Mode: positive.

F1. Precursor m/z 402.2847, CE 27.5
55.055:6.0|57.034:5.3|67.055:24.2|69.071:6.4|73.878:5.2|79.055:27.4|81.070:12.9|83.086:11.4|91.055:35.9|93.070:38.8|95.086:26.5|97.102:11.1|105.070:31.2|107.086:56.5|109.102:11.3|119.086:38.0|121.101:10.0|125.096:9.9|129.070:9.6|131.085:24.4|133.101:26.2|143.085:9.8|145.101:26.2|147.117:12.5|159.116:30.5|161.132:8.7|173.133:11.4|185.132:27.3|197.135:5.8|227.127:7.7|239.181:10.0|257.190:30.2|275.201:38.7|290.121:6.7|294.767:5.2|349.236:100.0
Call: A weak lead: MG 18:3;O2, C21H36O6, [M+NH4]+. Estimated probability 0.52.
Assigned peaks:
  349.236 C21H33O4+ (loss of 2 H2O + NH3)
  275.201 C18H27O2+
  257.190 C18H25O+
  227.127 C12H19O4+
  185.132 C14H17+
  173.133 C13H17+
  161.132 C12H17+
  159.116 C12H15+
  147.117 C11H15+
  145.101 C11H13+
  143.085 C11H11+
  133.101 C10H13+
  131.085 C10H11+
  129.070 C10H9+
  125.096 C8H13O+
  121.101 C9H13+
  119.086 C9H11+
  109.102 C8H13+
  107.086 C8H11+
  105.070 C8H9+
  97.102 C7H13+
  95.086 C7H11+
  93.070 C7H9+
  91.055 C7H7+
  83.086 C6H11+
  81.070 C6H9+
  79.055 C6H7+
  69.071 C5H9+
  67.055 C5H7+
  57.034 C3H5O+
  55.055 C4H7+

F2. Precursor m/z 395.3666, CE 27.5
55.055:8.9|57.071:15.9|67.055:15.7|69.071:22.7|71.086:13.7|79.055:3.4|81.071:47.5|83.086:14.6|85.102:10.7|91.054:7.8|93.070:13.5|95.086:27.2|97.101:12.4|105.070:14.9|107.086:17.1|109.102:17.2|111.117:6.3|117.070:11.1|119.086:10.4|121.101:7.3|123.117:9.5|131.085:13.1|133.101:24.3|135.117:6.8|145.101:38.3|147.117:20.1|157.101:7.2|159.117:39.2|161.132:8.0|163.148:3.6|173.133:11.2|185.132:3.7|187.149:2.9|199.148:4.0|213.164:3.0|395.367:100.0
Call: Likely formula C29H50O2 ([M+H-2H2O]+, ion C29H47+). Estimated probability 0.86.
Assigned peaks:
  395.367 precursor
  213.164 C16H21+
  199.148 C15H19+
  187.149 C14H19+
  185.132 C14H17+
  173.133 C13H17+
  163.148 C12H19+
  161.132 C12H17+
  159.117 C12H15+
  157.101 C12H13+
  147.117 C11H15+
  145.101 C11H13+
  135.117 C10H15+
  133.101 C10H13+
  131.085 C10H11+
  123.117 C9H15+
  121.101 C9H13+
  119.086 C9H11+
  117.070 C9H9+
  111.117 C8H15+
  109.102 C8H13+
  107.086 C8H11+
  105.070 C8H9+
  97.101 C7H13+
  95.086 C7H11+
  93.070 C7H9+
  91.054 C7H7+
  85.102 C6H13+
  83.086 C6H11+
  81.071 C6H9+
  79.055 C6H7+
  71.086 C5H11+
  69.071 C5H9+
  67.055 C5H7+
  57.071 C4H9+
  55.055 C4H7+

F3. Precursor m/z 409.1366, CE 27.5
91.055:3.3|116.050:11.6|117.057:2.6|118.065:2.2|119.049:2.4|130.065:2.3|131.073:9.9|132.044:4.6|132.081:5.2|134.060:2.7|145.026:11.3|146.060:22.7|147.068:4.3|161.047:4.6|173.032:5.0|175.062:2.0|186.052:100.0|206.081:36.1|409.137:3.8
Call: [M+H]+ of C20H19F3N2O4, probably Trifloxystrobin, CON=C(C(=O)OC)c1ccccc1CON=C(C)c1cccc(C(F)(F)F)c1. Class: Benzene and substituted derivatives. Estimated probability 0.79.
Assigned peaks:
  409.137 precursor
  206.081 C11H12NO3+
  186.052 C9H7F3N+
  173.032 C7H4F3N2+
  146.060 C9H8NO+
  145.026 C7H4F3+
  132.081 C9H10N+
  132.044 C8H6NO+
  116.050 C8H6N+
Possible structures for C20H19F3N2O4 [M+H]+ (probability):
  79% Trifloxystrobin, CON=C(C(=O)OC)c1ccccc1CON=C(C)c1cccc(C(F)(F)F)c1
  21% other

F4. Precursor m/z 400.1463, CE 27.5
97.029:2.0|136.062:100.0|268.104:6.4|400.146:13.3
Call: [M+H]+ of C15H21N5O8; a weak lead is Nc1ncnc2c1ncn2C1OC(COC2OC(CO)C(O)C2O)C(O)C1O or something close to it. Class: Purine nucleosides. Estimated probability 0.51.
Assigned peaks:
  400.146 precursor
  268.104 C10H14N5O4+
  136.062 C5H6N5+
Possible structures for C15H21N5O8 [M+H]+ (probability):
  34% Nc1ncnc2c1ncn2C1OC(COC2OC(CO)C(O)C2O)C(O)C1O
  18% Nc1ncnc2c1ncn2C1OC(CO)C(OC2OC(CO)C(O)C2O)C1O
  11% Nc1ncnc2c1ncn2C1OC(CO)C(O)C1OC1OC(CO)C(O)C1O
  4% Nc1ncnc2c1ncn2C1OC(COC2OCC(O)C(O)C2O)C(O)C1O
  4% OCC1OC(Nc2ncnc3c2ncn3C2OC(CO)C(O)C2O)C(O)C1O
  29% other

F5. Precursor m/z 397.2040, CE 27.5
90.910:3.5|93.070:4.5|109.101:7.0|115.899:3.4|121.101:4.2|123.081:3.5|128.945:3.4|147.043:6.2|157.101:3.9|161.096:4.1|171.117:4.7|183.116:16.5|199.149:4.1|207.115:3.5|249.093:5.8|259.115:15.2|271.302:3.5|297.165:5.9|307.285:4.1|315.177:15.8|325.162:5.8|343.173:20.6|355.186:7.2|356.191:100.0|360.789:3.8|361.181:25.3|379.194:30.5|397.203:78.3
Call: Mass differences fit H2O to 379.194, 3 H2O to 343.173. Low-mass fragments fit 109.101 C8H13+. No formula scored well. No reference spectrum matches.

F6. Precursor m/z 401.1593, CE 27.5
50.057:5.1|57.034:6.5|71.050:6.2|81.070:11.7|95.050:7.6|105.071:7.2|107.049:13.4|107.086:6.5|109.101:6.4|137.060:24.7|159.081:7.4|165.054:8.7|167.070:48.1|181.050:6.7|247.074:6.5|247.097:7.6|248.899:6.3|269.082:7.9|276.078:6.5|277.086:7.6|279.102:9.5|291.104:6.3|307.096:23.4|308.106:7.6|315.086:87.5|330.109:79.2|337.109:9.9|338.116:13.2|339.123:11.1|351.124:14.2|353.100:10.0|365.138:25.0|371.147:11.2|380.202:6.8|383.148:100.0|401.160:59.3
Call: The ion is C22H25O7+. Estimated probability 1.00.
Assigned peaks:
  401.160 precursor
  383.148 C22H23O6+ (loss of H2O)
  365.138 C22H21O5+ (loss of 2 H2O)
  351.124 C21H19O5+ (loss of CH6O2)
  339.123 C20H19O5+ (loss of C2H6O2)
  338.116 C20H18O5+•
  337.109 C20H17O5+ (loss of C2H8O2)
  315.086 C17H15O6+ (loss of C5H10O)
  307.096 C19H15O4+ (loss of C3H10O3)
  279.102 C18H15O3+
  269.082 C16H13O4+
  247.097 C14H15O4+
  181.050 C9H9O4+
  167.070 C9H11O3+
  165.054 C9H9O3+
  159.081 C11H11O+
  137.060 C8H9O2+
  109.101 C8H13+
  107.086 C8H11+
  107.049 C7H7O+
  105.071 C8H9+
  95.050 C6H7O+
  81.070 C6H9+
  71.050 C4H7O+
  57.034 C3H5O+
Possible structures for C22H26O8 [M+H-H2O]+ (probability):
  30% syringaresinol, COc1cc(C2OCC3C(c4cc(OC)c(O)c(OC)c4)OCC23)cc(OC)c1O
  70% other

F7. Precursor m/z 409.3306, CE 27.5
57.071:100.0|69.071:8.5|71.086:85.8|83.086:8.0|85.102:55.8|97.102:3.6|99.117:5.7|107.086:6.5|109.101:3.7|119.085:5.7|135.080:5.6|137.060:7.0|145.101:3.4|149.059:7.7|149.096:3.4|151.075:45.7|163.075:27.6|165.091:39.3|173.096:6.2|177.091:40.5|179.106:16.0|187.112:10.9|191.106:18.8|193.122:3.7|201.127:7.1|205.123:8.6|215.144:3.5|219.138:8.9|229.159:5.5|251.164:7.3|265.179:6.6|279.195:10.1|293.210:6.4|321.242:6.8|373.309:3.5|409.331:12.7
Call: Best ion formula, uncertain: C25H45O4+. This spectrum alone may not be enough to confirm it. Estimated probability 0.57.
Assigned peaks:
  409.331 precursor
  321.242 C20H33O3+ (loss of C5H12O)
  293.210 C18H29O3+
  279.195 C17H27O3+
  265.179 C16H25O3+
  251.164 C15H23O3+
  219.138 C14H19O2+
  205.123 C13H17O2+
  201.127 C14H17O+
  191.106 C12H15O2+
  187.112 C13H15O+
  179.106 C11H15O2+
  177.091 C11H13O2+
  173.096 C12H13O+
  165.091 C10H13O2+
  163.075 C10H11O2+
  151.075 C9H11O2+
  149.059 C9H9O2+
  137.060 C8H9O2+
  135.080 C9H11O+
  119.085 C9H11+
  107.086 C8H11+
  99.117 C7H15+
  85.102 C6H13+
  83.086 C6H11+
  71.086 C5H11+
  69.071 C5H9+
  57.071 C4H9+

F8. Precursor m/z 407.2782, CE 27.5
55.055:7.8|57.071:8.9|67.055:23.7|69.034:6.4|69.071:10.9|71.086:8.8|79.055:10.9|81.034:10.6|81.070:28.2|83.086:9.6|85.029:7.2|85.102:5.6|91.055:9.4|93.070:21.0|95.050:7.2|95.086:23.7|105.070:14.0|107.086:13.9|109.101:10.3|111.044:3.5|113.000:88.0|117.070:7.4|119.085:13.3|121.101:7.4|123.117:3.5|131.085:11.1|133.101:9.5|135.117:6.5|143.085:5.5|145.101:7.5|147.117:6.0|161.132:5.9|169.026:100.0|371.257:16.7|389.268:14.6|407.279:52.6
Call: The ion is C24H39O5+. Class: Steroids and steroid derivatives. Estimated probability 1.00.
Assigned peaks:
  407.279 precursor
  389.268 C24H37O4+ (loss of H2O)
  371.257 C24H35O3+ (loss of 2 H2O)
  161.132 C12H17+
  147.117 C11H15+
  145.101 C11H13+
  143.085 C11H11+
  135.117 C10H15+
  133.101 C10H13+
  131.085 C10H11+
  121.101 C9H13+
  119.085 C9H11+
  117.070 C9H9+
  109.101 C8H13+
  107.086 C8H11+
  105.070 C8H9+
  95.086 C7H11+
  95.050 C6H7O+
  93.070 C7H9+
  91.055 C7H7+
  85.102 C6H13+
  85.029 C4H5O2+
  83.086 C6H11+
  81.070 C6H9+
  81.034 C5H5O+
  79.055 C6H7+
  71.086 C5H11+
  69.071 C5H9+
  69.034 C4H5O+
  67.055 C5H7+
  57.071 C4H9+
  55.055 C4H7+

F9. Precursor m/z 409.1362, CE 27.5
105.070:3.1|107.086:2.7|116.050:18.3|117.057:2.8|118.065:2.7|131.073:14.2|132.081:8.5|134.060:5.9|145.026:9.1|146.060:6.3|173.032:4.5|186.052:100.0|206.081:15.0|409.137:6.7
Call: [M+H]+ of C20H19F3N2O4, probably Trifloxystrobin, CON=C(C(=O)OC)c1ccccc1CON=C(C)c1cccc(C(F)(F)F)c1. Class: Benzene and substituted derivatives. Estimated probability 0.79.
Assigned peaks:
  409.137 precursor
  206.081 C11H12NO3+
  186.052 C9H7F3N+
  173.032 C7H4F3N2+
  146.060 C9H8NO+
  145.026 C7H4F3+
  134.060 C8H8NO+
  132.081 C9H10N+
  131.073 C9H9N+•
  116.050 C8H6N+
Possible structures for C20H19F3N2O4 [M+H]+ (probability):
  79% Trifloxystrobin, CON=C(C(=O)OC)c1ccccc1CON=C(C)c1cccc(C(F)(F)F)c1
  21% other

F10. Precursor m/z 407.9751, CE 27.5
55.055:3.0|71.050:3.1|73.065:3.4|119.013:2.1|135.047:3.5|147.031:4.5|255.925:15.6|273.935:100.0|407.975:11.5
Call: Likely inorganic or metal-containing ion. Estimated probability 0.80.

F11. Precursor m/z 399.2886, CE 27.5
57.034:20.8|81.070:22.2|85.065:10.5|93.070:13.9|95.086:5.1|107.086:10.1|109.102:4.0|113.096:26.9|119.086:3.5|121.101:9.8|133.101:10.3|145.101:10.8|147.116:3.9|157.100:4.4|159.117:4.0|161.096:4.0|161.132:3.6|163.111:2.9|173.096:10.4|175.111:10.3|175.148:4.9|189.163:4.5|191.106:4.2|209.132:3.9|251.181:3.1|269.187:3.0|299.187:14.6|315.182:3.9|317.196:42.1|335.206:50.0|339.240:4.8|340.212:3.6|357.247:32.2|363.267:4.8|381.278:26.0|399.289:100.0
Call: The ion is C26H39O3+. Estimated probability 0.99.
Assigned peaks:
  399.289 precursor
  381.278 C26H37O2+ (loss of H2O)
  209.132 C16H17+
  191.106 C12H15O2+
  189.163 C14H21+
  175.148 C13H19+
  175.111 C12H15O+
  173.096 C12H13O+
  163.111 C11H15O+
  161.132 C12H17+
  161.096 C11H13O+
  159.117 C12H15+
  157.100 C12H13+
  147.116 C11H15+
  145.101 C11H13+
  133.101 C10H13+
  121.101 C9H13+
  119.086 C9H11+
  113.096 C7H13O+
  109.102 C8H13+
  107.086 C8H11+
  95.086 C7H11+
  93.070 C7H9+
  85.065 C5H9O+
  81.070 C6H9+
  57.034 C3H5O+
Possible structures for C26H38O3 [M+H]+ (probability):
  11% CCC(=O)C=CC(C)C1CCC2C3C(=O)C=C4CC(O)CCC4(C)C3CCC12C (in silico)
  4% CCC1=CC2C(CCC3(C)C(C(C)CCC(=O)O)CCC23)C2(C)CCC(=O)C=C12
  3% C=C1C(O)CC(=CC=C2CCCC3(C)C2CCC3C(C)C=CC(=O)CC)CC1O
  82% other

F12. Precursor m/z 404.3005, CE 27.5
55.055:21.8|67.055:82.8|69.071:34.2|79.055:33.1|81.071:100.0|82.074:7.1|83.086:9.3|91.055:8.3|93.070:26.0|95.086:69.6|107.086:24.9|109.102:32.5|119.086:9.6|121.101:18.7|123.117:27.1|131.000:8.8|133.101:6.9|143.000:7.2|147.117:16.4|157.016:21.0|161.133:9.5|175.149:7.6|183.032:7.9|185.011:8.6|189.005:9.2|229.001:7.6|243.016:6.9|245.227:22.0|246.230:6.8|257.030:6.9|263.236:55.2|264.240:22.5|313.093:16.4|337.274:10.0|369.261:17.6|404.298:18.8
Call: Likely formula C21H38O6 ([M+NH4]+, ion C21H42NO6+). Estimated probability 0.87.
Assigned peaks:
  404.298 precursor
  263.236 C18H31O+
  245.227 C18H29+
  175.149 C13H19+
  161.133 C12H17+
  147.117 C11H15+
  133.101 C10H13+
  123.117 C9H15+
  121.101 C9H13+
  119.086 C9H11+
  109.102 C8H13+
  107.086 C8H11+
  95.086 C7H11+
  93.070 C7H9+
  91.055 C7H7+
  83.086 C6H11+
  81.071 C6H9+
  79.055 C6H7+
  69.071 C5H9+
  67.055 C5H7+
  55.055 C4H7+

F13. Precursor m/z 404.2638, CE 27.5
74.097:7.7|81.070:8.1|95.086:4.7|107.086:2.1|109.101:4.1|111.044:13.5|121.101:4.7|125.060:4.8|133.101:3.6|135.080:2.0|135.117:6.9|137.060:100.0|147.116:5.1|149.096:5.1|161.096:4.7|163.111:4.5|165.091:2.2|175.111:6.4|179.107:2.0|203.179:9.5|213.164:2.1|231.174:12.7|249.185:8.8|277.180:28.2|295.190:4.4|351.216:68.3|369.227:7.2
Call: Formula candidates: C20H38NO7+ (score 0.80, explains 90%). Under C20H38NO7+: fragments: 369.227 C20H33O6+, 351.216 C20H31O5+, 295.190 C17H27O4+, 277.180 C17H25O3+, 203.179 C15H23+, 175.111 C12H15O+, 163.111 C11H15O+, 161.096 C11H13O+, 149.096 C10H13O+, 147.116 C11H15+, 137.060 C8H9O2+, 135.117 C10H15+, 125.060 C7H9O2+, 121.101 C9H13+, 111.044 C6H7O2+, 109.101 C8H13+, 95.086 C7H11+, 81.070 C6H9+. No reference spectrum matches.

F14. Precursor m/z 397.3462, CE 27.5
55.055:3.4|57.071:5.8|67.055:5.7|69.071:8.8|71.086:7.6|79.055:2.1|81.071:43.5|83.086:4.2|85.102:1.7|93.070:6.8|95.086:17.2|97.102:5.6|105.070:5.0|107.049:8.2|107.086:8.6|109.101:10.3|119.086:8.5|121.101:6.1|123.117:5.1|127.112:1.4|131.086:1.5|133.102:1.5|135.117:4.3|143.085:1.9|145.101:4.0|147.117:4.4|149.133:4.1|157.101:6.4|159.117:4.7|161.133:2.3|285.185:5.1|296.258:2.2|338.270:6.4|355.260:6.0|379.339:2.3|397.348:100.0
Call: Likely formula C28H44O ([M+H]+, ion C28H45O+). Estimated probability 0.73.
Assigned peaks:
  397.348 precursor
  161.133 C12H17+
  159.117 C12H15+
  157.101 C12H13+
  149.133 C11H17+
  147.117 C11H15+
  145.101 C11H13+
  143.085 C11H11+
  135.117 C10H15+
  123.117 C9H15+
  121.101 C9H13+
  119.086 C9H11+
  109.101 C8H13+
  107.086 C8H11+
  107.049 C7H7O+
  105.070 C8H9+
  97.102 C7H13+
  95.086 C7H11+
  93.070 C7H9+
  83.086 C6H11+
  81.071 C6H9+
  79.055 C6H7+
  71.086 C5H11+
  69.071 C5H9+
  67.055 C5H7+
  57.071 C4H9+
  55.055 C4H7+
Possible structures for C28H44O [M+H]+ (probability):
  10% campesta-3,5-dien-7-one, CC(C)C(C)CCC(C)C1CCC2C3C(=O)C=C4C=CCCC4(C)C3CCC12C
  90% other

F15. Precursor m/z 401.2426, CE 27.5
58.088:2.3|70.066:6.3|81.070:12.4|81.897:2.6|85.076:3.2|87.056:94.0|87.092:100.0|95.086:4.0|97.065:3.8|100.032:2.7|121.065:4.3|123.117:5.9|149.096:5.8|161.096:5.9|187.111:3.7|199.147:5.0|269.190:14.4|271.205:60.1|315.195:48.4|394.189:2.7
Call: Formula candidates: C23H33N2O4+ (score 0.66, explains 88%). The first would be C23H32N2O4 as [M+H]+. Under C23H33N2O4+: peaks explained: 315.195 C20H27O3+, 271.205 C19H27O+, 269.190 C19H25O+, 161.096 C11H13O+, 149.096 C10H13O+, 123.117 C9H15+, 121.065 C8H9O+, 95.086 C7H11+, 87.092 C4H11N2+, 87.056 C3H7N2O+, 81.070 C6H9+, 70.066 C4H8N+. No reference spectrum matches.

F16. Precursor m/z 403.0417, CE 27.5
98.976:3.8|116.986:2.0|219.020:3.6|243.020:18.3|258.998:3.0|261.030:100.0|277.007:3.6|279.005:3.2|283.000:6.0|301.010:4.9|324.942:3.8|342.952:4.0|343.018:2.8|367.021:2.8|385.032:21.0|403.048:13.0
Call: Mass differences fit H2O to 385.032. Formula candidates: C14H12FN2O11+ (score 0.24, explains 83%). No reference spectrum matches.

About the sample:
Source given for the study: Oryza sativa
MS platform: Q Exactive
Dataset: Reference metabolome of Oryza sativa, several tissues, redundant spectra removed
